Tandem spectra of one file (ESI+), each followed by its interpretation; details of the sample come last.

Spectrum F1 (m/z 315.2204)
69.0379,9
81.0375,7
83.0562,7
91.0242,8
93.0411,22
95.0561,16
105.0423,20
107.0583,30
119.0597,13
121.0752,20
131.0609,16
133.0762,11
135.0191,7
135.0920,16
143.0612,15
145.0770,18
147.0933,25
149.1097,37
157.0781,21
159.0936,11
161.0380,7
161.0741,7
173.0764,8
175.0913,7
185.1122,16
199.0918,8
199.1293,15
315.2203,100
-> No annotation. tR 5.9 min.

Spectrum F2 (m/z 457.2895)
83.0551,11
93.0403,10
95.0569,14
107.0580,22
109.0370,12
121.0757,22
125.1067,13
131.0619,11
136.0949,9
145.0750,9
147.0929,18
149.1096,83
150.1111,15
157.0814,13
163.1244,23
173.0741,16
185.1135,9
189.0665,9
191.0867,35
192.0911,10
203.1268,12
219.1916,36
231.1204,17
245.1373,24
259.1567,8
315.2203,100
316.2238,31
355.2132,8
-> Fragments with one fitting formula: 125.1067 C7H13N2+, 121.0757 C7H9N2+. tR 6.2 min.

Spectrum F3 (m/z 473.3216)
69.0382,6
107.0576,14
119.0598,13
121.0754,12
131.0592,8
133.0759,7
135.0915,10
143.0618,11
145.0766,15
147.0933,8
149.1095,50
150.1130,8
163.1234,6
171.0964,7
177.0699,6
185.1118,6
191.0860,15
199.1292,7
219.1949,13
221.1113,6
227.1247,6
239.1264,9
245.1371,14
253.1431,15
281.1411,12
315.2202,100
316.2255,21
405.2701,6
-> Fragments with one fitting formula: 163.1234 C10H15N2+, 135.0915 C8H11N2+, 133.0759 C8H9N2+, 121.0754 C7H9N2+, 119.0598 C7H7N2+. tR 6.3 min.

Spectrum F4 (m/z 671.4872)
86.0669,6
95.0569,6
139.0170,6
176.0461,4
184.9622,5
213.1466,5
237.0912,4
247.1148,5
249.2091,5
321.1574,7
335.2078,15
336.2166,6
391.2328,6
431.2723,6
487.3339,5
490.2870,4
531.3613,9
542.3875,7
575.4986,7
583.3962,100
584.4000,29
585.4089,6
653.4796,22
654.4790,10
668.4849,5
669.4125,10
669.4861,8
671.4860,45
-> Formula candidates: C36H67N2O9+, score 0.33. tR 7.2 min.

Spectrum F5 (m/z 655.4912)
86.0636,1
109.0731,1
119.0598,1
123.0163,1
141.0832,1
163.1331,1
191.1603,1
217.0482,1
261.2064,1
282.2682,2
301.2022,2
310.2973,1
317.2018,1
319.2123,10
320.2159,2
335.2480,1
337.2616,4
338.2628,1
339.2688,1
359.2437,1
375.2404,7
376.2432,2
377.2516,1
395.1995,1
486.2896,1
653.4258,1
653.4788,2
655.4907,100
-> Fragments with one fitting formula: 163.1331 C8H19O3+, 119.0598 C7H7N2+. tR 7.2 min.

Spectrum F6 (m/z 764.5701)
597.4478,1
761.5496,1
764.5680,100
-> Tentative composition C42H79NNaO9+. This ion alone may not settle the call. tR 7.3 min.

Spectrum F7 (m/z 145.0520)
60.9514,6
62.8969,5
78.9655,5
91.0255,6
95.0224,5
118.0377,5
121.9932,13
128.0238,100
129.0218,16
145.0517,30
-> Formula candidates: C7H5N4+, score 0.78. tR 10.0 min.

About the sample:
Species: Gomphus clavatus
Acquired on: impact HD
Study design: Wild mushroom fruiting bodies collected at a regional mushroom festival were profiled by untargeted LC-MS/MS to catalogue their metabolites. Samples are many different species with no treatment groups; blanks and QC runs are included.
Setting: wild collected, mushroom festival, rural
Material: mushroom fruiting body tissue
Extract: methanol
Study: Mount Pisgah Mushrooms 2019 Samples
Keywords: Mushrooms, Mount Pisgah
MassIVE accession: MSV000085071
